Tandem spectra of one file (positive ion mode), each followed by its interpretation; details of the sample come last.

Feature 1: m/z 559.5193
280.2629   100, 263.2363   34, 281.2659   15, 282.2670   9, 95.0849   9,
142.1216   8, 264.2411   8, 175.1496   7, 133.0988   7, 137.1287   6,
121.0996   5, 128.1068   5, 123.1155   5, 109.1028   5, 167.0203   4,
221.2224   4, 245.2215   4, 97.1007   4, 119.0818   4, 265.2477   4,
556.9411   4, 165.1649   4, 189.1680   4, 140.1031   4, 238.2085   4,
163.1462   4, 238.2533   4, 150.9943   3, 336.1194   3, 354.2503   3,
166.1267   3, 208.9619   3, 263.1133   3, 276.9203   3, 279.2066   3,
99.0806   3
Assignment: Ion formula probably C36H67N2O2+. Confidence 0.81. Retention 360 s.
Peaks: 95.0849: C7H11+; 97.1007: C7H13+; 119.0818: C4H11N2O2+; 123.1155: C9H15+; 128.1068: C7H14NO+; 142.1216: C8H16NO+; 245.2215: C13H29N2O2+; 263.2363: C18H31O+; 280.2629: C18H34NO+

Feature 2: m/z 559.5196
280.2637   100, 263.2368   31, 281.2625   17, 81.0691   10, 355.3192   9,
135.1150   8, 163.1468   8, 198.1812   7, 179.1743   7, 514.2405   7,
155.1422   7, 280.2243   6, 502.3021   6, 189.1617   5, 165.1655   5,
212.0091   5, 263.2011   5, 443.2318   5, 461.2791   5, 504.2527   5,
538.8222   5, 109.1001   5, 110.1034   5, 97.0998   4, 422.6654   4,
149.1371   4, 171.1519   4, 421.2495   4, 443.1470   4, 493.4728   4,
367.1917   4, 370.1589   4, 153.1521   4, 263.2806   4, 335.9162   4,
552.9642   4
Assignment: Ion formula probably C36H67N2O2+. Confidence 0.60. Retention 361 s.
Peaks: 81.0691: C6H9+; 97.0998: C7H13+; 109.1001: C8H13+; 155.1422: C10H19O+; 163.1468: C12H19+; 263.2368: C18H31O+; 280.2637: C18H34NO+

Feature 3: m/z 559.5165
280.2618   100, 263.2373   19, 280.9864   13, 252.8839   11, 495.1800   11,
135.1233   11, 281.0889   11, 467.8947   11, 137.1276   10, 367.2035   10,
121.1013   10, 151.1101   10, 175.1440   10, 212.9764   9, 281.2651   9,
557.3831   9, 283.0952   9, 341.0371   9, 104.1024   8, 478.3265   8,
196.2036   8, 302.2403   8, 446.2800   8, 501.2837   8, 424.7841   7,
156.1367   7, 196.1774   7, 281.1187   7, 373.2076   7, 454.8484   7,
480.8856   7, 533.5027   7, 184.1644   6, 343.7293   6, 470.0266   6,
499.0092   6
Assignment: Ion formula probably C36H67N2O2+. A better scan would help confirm this. Retention 362 s.

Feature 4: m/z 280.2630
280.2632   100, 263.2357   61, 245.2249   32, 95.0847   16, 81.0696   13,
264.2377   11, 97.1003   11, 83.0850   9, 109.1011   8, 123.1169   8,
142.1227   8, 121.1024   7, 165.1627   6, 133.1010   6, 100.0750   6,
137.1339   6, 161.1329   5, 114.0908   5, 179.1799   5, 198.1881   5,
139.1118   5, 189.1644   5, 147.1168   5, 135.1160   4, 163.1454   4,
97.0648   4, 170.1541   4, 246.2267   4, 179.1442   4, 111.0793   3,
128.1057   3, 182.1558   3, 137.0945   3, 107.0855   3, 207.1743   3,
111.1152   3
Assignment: Tentatively the lipid FA 18:2 amide (C18H33NO, [M+H]+). Confidence 0.69. Retention 362 s.
Peaks: 81.0696: C6H9+; 83.0850: C6H11+; 95.0847: C7H11+; 97.0648: C6H9O+; 97.1003: C7H13+; 100.0750: C5H10NO+; 107.0855: C8H11+; 109.1011: C8H13+; 111.0793: C7H11O+; 114.0908: C6H12NO+; 123.1169: C9H15+; 128.1057: C7H14NO+; 133.1010: C10H13+; 135.1160: C10H15+; 139.1118: C9H15O+; 142.1227: C8H16NO+; 147.1168: C11H15+; 165.1627: C12H21+; 170.1541: C10H20NO+; 207.1743: C14H23O+ (loss of C4H11N); 245.2249: C18H29+ (loss of H2O + NH3); 263.2357: C18H31O+ (loss of NH3); 280.2632: precursor

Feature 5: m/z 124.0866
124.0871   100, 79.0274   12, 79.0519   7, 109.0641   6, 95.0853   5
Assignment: Ion C6H10N3+, likely [M+H]+ of C6H9N3; structure open. Retention 363 s.

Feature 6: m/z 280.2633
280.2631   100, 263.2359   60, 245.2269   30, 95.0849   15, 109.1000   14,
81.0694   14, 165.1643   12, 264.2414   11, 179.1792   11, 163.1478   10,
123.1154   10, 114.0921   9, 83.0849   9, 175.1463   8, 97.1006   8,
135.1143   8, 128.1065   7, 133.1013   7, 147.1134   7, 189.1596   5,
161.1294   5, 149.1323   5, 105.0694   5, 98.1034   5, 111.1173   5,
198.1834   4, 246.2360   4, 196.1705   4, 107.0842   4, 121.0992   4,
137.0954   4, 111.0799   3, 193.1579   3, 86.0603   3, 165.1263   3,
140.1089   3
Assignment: Tentatively the lipid FA 18:2 amide (C18H33NO, [M+H]+). Confidence 0.58. Retention 363 s.
Peaks: 81.0694: C6H9+; 83.0849: C6H11+; 86.0603: C4H8NO+; 95.0849: C7H11+; 97.1006: C7H13+; 105.0694: C8H9+; 107.0842: C8H11+; 109.1000: C8H13+; 111.0799: C7H11O+; 111.1173: C8H15+; 123.1154: C9H15+; 128.1065: C7H14NO+; 133.1013: C10H13+; 137.0954: C9H13O+; 149.1323: C11H17+; 163.1478: C12H19+; 165.1263: C11H17O+; 179.1792: C13H23+; 193.1579: C13H21O+ (loss of C5H13N); 198.1834: C12H24NO+ (loss of C6H10); 263.2359: C18H31O+ (loss of NH3); 280.2631: precursor

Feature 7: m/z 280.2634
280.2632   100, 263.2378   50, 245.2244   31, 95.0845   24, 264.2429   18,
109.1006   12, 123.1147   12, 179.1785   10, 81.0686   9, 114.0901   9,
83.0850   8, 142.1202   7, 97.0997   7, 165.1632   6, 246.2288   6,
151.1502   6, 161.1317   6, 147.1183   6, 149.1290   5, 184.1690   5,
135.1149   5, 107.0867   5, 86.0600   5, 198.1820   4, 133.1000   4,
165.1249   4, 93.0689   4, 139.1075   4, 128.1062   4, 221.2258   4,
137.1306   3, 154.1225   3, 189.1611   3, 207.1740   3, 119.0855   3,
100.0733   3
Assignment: Ion formula C18H34NO+; adduct and structure open. Confidence 0.97. Retention 364 s.
Peaks: 81.0686: C6H9+; 83.0850: C6H11+; 86.0600: C4H8NO+; 93.0689: C7H9+; 95.0845: C7H11+; 109.1006: C8H13+; 114.0901: C6H12NO+; 119.0855: C9H11+; 128.1062: C7H14NO+; 133.1000: C10H13+; 154.1225: C9H16NO+; 165.1632: C12H21+; 179.1785: C13H23+; 184.1690: C11H22NO+ (loss of C7H12); 207.1740: C14H23O+ (loss of C4H11N); 221.2258: C16H29+ (loss of C2H5NO); 245.2244: C18H29+ (loss of H2O + NH3); 280.2632: precursor

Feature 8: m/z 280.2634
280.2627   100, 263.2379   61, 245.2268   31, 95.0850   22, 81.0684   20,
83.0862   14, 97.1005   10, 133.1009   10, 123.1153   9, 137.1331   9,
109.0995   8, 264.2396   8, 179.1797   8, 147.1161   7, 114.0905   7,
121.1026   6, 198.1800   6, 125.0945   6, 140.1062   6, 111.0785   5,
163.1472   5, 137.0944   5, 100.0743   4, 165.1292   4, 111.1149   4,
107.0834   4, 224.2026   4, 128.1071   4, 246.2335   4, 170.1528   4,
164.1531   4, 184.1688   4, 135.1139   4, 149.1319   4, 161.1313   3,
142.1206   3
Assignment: Ion formula probably C18H34NO+. Retention 365 s.

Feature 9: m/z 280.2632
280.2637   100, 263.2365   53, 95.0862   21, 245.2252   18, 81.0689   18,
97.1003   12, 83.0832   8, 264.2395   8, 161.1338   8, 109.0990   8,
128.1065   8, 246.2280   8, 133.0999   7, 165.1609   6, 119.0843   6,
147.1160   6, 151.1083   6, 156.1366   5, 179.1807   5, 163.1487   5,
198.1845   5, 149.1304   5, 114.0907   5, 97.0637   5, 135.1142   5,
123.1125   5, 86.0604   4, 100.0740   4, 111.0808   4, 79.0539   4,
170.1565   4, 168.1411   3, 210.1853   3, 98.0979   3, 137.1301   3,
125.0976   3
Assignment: Likely the lipid FA 18:2 amide (C18H33NO, [M+H]+). Confidence 0.76. Retention 367 s.
Peaks: 79.0539: C6H7+; 81.0689: C6H9+; 86.0604: C4H8NO+; 97.0637: C6H9O+; 97.1003: C7H13+; 111.0808: C7H11O+; 114.0907: C6H12NO+; 119.0843: C9H11+; 128.1065: C7H14NO+; 133.0999: C10H13+; 147.1160: C11H15+; 198.1845: C12H24NO+ (loss of C6H10); 210.1853: C13H24NO+ (loss of C5H10); 245.2252: C18H29+ (loss of H2O + NH3); 263.2365: C18H31O+ (loss of NH3); 280.2637: precursor

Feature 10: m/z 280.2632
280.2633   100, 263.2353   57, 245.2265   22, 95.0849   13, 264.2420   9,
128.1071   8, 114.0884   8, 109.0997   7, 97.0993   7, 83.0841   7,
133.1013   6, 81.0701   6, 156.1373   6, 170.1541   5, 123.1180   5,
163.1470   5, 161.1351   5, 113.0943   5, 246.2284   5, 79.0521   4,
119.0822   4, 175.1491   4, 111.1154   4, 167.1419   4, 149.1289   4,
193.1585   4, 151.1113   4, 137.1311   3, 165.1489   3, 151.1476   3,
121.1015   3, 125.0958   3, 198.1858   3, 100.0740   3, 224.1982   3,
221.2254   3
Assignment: Tentatively the lipid FA 18:2 amide (C18H33NO, [M+H]+). Confidence 0.58. Retention 368 s.
Peaks: 81.0701: C6H9+; 95.0849: C7H11+; 111.1154: C8H15+; 121.1015: C9H13+; 125.0958: C8H13O+; 128.1071: C7H14NO+; 133.1013: C10H13+; 137.1311: C10H17+; 151.1113: C10H15O+; 151.1476: C11H19+; 156.1373: C9H18NO+; 163.1470: C12H19+; 167.1419: C11H19O+; 170.1541: C10H20NO+; 193.1585: C13H21O+ (loss of C5H13N); 221.2254: C16H29+ (loss of C2H5NO); 245.2265: C18H29+ (loss of H2O + NH3); 263.2353: C18H31O+ (loss of NH3); 280.2633: precursor

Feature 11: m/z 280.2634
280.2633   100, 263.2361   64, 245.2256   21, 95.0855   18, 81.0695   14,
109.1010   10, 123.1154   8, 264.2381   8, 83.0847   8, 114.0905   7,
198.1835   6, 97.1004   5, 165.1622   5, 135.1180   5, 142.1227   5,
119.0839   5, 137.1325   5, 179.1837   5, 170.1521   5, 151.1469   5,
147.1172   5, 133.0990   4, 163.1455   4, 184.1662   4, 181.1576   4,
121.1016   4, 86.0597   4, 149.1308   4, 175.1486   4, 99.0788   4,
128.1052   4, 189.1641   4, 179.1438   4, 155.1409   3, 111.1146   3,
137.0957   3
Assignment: Tentatively the lipid FA 18:2 amide (C18H33NO, [M+H]+). Confidence 0.67. Retention 370 s.
Peaks: 81.0695: C6H9+; 83.0847: C6H11+; 86.0597: C4H8NO+; 95.0855: C7H11+; 97.1004: C7H13+; 109.1010: C8H13+; 114.0905: C6H12NO+; 121.1016: C9H13+; 123.1154: C9H15+; 137.0957: C9H13O+; 137.1325: C10H17+; 142.1227: C8H16NO+; 151.1469: C11H19+; 165.1622: C12H21+; 181.1576: C12H21O+ (loss of C6H13N); 198.1835: C12H24NO+ (loss of C6H10); 245.2256: C18H29+ (loss of H2O + NH3); 263.2361: C18H31O+ (loss of NH3); 280.2633: precursor

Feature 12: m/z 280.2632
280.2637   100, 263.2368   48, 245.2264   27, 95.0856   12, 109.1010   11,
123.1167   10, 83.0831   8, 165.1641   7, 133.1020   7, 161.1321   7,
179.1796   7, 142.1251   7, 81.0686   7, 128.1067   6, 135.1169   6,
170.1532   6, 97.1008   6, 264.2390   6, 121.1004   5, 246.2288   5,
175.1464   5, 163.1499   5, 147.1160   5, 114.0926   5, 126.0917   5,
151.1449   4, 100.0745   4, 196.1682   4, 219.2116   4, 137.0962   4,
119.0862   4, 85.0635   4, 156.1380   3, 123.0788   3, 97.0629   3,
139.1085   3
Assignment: Likely the lipid FA 18:2 amide (C18H33NO, [M+H]+). Confidence 0.78. Retention 371 s.
Peaks: 81.0686: C6H9+; 85.0635: C5H9O+; 95.0856: C7H11+; 97.1008: C7H13+; 100.0745: C5H10NO+; 109.1010: C8H13+; 121.1004: C9H13+; 123.1167: C9H15+; 126.0917: C7H12NO+; 128.1067: C7H14NO+; 135.1169: C10H15+; 137.0962: C9H13O+; 147.1160: C11H15+; 156.1380: C9H18NO+; 165.1641: C12H21+; 170.1532: C10H20NO+; 179.1796: C13H23+; 196.1682: C12H22NO+ (loss of C6H12); 245.2264: C18H29+ (loss of H2O + NH3); 263.2368: C18H31O+ (loss of NH3); 280.2637: precursor

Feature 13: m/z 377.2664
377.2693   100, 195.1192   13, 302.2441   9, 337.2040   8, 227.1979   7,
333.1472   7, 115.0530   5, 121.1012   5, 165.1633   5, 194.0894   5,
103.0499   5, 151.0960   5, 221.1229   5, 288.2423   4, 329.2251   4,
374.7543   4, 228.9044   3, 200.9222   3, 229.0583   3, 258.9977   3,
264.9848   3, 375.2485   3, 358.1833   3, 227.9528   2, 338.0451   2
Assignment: Small ions: 165.1633 C12H21+, 121.1012 C9H13+, 115.0530 C9H7+, 103.0499 C3H7N2O2+. Retention 374 s.

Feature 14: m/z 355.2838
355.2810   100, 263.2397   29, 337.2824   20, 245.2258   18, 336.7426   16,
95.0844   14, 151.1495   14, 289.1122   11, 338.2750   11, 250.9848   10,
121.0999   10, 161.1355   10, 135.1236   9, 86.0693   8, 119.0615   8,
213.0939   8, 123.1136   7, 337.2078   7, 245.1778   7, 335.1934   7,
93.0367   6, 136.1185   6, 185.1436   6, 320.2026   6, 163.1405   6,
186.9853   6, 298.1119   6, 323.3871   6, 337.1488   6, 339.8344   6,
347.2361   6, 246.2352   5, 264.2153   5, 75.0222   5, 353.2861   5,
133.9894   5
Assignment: Ion formula probably C21H39O4+. Retention 374 s.

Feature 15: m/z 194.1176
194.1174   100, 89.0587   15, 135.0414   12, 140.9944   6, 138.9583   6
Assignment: Ion formula C11H16NO2+; adduct and structure open. Retention 375 s.

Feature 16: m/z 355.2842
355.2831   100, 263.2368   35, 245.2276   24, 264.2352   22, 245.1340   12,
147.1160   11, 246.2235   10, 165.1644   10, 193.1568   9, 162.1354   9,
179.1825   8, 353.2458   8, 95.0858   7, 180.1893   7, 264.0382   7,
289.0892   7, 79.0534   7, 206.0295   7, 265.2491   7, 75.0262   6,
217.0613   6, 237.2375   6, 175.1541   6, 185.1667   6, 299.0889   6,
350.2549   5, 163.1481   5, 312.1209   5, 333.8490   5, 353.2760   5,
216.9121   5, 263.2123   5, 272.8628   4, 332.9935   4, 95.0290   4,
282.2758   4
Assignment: Ion formula C21H39O4+; adduct and structure open. Retention 376 s.

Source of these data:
Species: Mus musculus
Instrument: maXis
Study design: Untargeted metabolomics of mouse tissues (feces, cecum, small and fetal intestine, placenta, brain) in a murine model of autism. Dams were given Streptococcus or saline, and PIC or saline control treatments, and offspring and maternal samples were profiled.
Dataset: CalTech murine model autism study
Accession: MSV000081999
